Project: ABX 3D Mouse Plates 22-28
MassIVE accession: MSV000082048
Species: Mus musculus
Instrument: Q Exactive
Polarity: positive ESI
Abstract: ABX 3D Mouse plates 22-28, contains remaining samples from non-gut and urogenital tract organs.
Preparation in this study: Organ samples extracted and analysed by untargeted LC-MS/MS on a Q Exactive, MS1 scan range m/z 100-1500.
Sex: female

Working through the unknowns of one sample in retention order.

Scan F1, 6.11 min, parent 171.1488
55.055; 4 C4H7+ loss of C5H12N2O
72.045; 71 C3H6NO+ loss of C6H13N
72.937; 3
83.086; 17 C6H11+ loss of C3H8N2O
88.952; 11
89.071; 92 C3H9N2O+ loss of C6H10
89.940; 19
107.950; 17
116.972; 11
125.961; 6
130.966; 41
147.969; 4
148.977; 72
171.149; 100 C9H19N2O+ precursor
[M+H]+ of C9H18N2O; best candidate, uncertain: 3-Cyclohexyl-1,1-dimethylurea, CN(C)C(=O)NC1CCCCC1. Confidence 0.59.
Candidates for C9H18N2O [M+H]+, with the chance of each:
- 3-Cyclohexyl-1,1-dimethylurea, CN(C)C(=O)NC1CCCCC1 0.59
- other 0.41

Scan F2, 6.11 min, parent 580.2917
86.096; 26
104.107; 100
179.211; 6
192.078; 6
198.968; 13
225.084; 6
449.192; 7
Low-mass fragments fit 104.107 C5H14NO+, 86.096 C5H12N+. No confident formula. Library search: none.

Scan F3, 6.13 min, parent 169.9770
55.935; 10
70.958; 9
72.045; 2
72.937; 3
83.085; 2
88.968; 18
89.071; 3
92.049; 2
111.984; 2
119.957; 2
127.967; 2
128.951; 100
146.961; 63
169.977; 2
Likely inorganic or metal-containing ion. Confidence 0.80.

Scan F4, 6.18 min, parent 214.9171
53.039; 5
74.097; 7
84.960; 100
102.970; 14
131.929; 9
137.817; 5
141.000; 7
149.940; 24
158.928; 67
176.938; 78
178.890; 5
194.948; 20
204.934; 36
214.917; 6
Likely inorganic or metal-containing ion. Confidence 0.80.

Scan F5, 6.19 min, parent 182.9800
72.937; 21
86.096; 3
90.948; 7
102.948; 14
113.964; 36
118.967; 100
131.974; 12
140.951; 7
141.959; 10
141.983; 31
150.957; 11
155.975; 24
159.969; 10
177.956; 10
Likely inorganic or metal-containing ion. Confidence 0.80.

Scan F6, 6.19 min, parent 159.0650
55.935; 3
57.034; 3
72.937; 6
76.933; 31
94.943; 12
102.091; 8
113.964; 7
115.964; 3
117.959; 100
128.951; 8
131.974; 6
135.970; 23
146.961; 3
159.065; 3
Tentative composition C7H11O4+. A better scan would help confirm this. Some main peaks are unassigned, so the spectrum may be mixed.

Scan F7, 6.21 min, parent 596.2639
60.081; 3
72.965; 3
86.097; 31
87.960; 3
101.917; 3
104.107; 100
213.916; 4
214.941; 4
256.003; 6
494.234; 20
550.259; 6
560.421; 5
Low-mass fragments fit 104.107 C5H14NO+, 86.097 C5H12N+. Formula candidates: C31H43NNaO7S+ 0.17. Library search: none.

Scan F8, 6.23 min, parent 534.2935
50.051; 2
58.076; 2
58.079; 2
76.082; 2
81.070; 2
86.096; 20 C5H12N+
100.112; 2
104.107; 100 C5H14NO+
198.089; 5
226.938; 2
379.886; 3
475.223; 14 C21H41KO7P+ loss of C3H9N
534.300; 4 C24H50KNO7P+ precursor
Probably LPC 16:0, C24H50NO7P, as [M+K]+. Confidence 0.81.

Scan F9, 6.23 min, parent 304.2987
50.026; 2
58.066; 22 C3H8N+
91.054; 58 C7H7+
92.057; 2
100.898; 2
152.095; 2
212.237; 22 C14H30N+ loss of C7H8
304.299; 100 C21H38N+ precursor
[M]+ of C21H38N; probably Benzododecinium, CCCCCCCCCCCC[N+](C)(C)Cc1ccccc1 or a near isomer. Confidence 0.76.
Candidates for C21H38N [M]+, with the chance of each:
- Benzododecinium, CCCCCCCCCCCC[N+](C)(C)Cc1ccccc1 0.76
- other 0.24

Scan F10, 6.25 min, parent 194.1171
58.066; 16 C3H8N+ loss of C8H8O2
69.894; 1
71.952; 4
95.085; 1
107.049; 4 C7H7O+ loss of C4H9NO
111.968; 4
112.966; 2
112.978; 2
130.966; 1
130.989; 2
135.044; 64 C8H7O2+ loss of C3H9N
136.048; 2
148.977; 2
194.117; 100 C11H16NO2+ precursor
[M]+ of C11H16NO2; best candidate, uncertain: (4-carboxyphenyl)methyl-trimethylazanium, C[N+](C)(C)Cc1ccc(C(=O)O)cc1. Confidence 0.57.
Candidates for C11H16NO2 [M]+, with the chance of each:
- (4-carboxyphenyl)methyl-trimethylazanium, C[N+](C)(C)Cc1ccc(C(=O)O)cc1 0.57
- (3-carboxyphenyl)methyl-trimethylazanium, C[N+](C)(C)Cc1cccc(C(=O)O)c1 0.06
- other 0.37

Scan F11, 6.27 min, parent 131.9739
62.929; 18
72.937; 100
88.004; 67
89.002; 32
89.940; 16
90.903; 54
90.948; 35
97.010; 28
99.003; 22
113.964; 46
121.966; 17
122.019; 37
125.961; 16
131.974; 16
Likely inorganic or metal-containing ion. Confidence 0.80.

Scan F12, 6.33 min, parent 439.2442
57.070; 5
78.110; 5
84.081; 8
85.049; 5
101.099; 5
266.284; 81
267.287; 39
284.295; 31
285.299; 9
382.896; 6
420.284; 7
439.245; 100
Low-mass fragments fit 84.081 C5H10N+, 57.070 C4H9+. No confident formula. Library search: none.

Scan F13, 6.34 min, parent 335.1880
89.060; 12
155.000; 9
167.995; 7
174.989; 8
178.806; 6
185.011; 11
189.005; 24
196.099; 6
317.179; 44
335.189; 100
Losses from the precursor: H2O to 317.179. Low-mass fragments fit 89.060 C4H9O2+. No confident formula. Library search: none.

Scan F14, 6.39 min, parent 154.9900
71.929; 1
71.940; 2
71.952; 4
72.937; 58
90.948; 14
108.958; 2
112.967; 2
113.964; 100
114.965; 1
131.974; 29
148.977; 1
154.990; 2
Likely inorganic or metal-containing ion. Confidence 0.80.

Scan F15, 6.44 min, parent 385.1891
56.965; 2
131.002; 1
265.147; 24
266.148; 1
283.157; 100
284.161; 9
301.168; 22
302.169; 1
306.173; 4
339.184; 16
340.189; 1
Losses from the precursor: CH2O2 to 339.184. Formula candidates: C17H29N4O4S+ 0.33. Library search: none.

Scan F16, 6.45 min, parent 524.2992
86.096; 25 C5H12N+
88.039; 22 C3H6NO2+
95.086; 4 C7H11+
104.107; 75 C5H14NO+
105.110; 16
106.050; 16 C3H8NO3+
155.010; 14 C3H8O5P+
184.073; 100 C5H15NO4P+
185.076; 20
186.077; 5
339.289; 50 C21H39O3+ loss of C3H8NO6P
352.282; 4
492.157; 4
511.878; 4
Tentatively the lipid LPS 18:1 (C24H46NO9P, [M+H]+). Confidence 0.50.

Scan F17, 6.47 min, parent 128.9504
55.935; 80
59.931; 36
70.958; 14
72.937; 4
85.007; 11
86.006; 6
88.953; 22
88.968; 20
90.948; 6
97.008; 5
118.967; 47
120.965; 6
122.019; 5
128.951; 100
Likely inorganic or metal-containing ion. Confidence 0.80.

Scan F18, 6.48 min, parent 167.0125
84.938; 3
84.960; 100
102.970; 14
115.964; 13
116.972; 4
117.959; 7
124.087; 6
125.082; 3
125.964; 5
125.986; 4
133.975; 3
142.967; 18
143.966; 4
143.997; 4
Likely inorganic or metal-containing ion. Confidence 0.80.

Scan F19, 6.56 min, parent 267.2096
58.970; 5
69.070; 8 C5H9+ loss of C15H18
72.100; 6
95.085; 8 C7H11+ loss of C13H16
129.070; 9 C10H9+ loss of C10H18
130.905; 6
141.070; 13 C11H9+ loss of C9H18
145.110; 7
183.116; 44 C14H15+ loss of C6H12
197.132; 12 C15H17+ loss of C5H10
202.895; 11
211.147; 8 C16H19+ loss of C4H8
220.906; 32
267.210; 100 C20H27+ precursor
Tentative composition C20H27+. Confidence 0.62.

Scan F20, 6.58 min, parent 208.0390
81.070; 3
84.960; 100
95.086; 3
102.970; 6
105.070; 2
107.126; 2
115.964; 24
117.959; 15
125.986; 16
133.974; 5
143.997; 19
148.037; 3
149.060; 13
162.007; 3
Reads as calcium adduct ion (CaC7H10N3O2+). Confidence 0.80.

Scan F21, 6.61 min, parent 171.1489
55.055; 3 C4H7+ loss of C5H12N2O
72.045; 61 C3H6NO+ loss of C6H13N
72.938; 9
83.086; 15 C6H11+ loss of C3H8N2O
88.953; 12
89.071; 84 C3H9N2O+ loss of C6H10
89.940; 14
107.950; 10
116.972; 11
125.961; 4
128.950; 4
130.966; 23
148.977; 52
171.149; 100 C9H19N2O+ precursor
[M+H]+ of C9H18N2O; best candidate, uncertain: 3-Cyclohexyl-1,1-dimethylurea, CN(C)C(=O)NC1CCCCC1. Confidence 0.59.
Candidates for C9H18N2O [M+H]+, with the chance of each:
- 3-Cyclohexyl-1,1-dimethylurea, CN(C)C(=O)NC1CCCCC1 0.59
- other 0.41

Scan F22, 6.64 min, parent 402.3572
57.070; 2
75.907; 1
81.045; 1
85.101; 2
88.938; 1
95.086; 2
97.101; 2
214.779; 2
283.263; 100 C18H35O2+ loss of C5H13NO2
284.265; 12
366.723; 2
402.359; 14 C23H48NO4+ precursor
Tentatively 2-hexadecanoyloxyethyl-bis(2-hydroxyethyl)-methylazanium, CCCCCCCCCCCCCCCC(=O)OCC[N+](C)(CCO)CCO or a related isomer (C23H48NO4, [M]+). Confidence 0.70.
Candidates, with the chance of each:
- 2-hexadecanoyloxyethyl-bis(2-hydroxyethyl)-methylazanium, CCCCCCCCCCCCCCCC(=O)OCC[N+](C)(CCO)CCO as [M]+ 0.70
- 2-[2-[2-(methylamino)ethoxy]ethoxy]ethyl hexadecanoate, CCCCCCCCCCCCCCCC(=O)OCCOCCOCCNC as [M+H]+ 0.05
- other 0.25

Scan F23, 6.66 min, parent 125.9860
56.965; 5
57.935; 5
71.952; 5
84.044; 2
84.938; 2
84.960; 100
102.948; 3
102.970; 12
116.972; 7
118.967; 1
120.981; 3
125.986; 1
Likely inorganic or metal-containing ion. Confidence 0.80.

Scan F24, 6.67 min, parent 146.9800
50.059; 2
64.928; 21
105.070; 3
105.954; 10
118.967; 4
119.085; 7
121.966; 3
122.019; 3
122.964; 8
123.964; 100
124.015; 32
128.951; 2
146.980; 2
Likely inorganic or metal-containing ion. Confidence 0.80.

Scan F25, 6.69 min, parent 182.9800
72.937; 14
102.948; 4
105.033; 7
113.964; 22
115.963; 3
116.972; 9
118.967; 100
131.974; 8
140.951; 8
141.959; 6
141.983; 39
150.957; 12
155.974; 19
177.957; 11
Likely inorganic or metal-containing ion. Confidence 0.80.

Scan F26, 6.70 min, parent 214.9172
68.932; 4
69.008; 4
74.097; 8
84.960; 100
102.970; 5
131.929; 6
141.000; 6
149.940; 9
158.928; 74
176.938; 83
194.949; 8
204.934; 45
Likely inorganic or metal-containing ion. Confidence 0.80.

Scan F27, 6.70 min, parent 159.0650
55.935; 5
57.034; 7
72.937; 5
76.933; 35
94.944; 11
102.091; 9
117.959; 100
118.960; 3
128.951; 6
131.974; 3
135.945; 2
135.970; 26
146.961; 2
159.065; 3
Likely inorganic or metal-containing ion. Confidence 0.80.

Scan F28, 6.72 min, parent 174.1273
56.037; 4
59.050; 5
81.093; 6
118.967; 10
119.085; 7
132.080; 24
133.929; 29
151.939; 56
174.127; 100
C12H16N+; most likely C12H15N as [M+H]+. No structure assigned.

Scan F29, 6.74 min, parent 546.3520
57.070; 5 C4H9+
71.086; 10 C5H11+
86.096; 31 C5H12N+
95.085; 7 C7H11+
104.107; 9 C5H14NO+
146.982; 100 C2H5NaO4P+
148.818; 5
196.161; 5
341.305; 32 C21H41O3+
406.265; 5
487.280; 47 C23H45NaO7P+ loss of C3H9N
493.384; 5
520.740; 5
546.353; 5 C26H54NNaO7P+ precursor
C26H54NNaO7P+; most likely C26H54NO7P as [M+Na]+. No structure assigned. Likely class: Glycerophospholipids. Confidence 0.97.
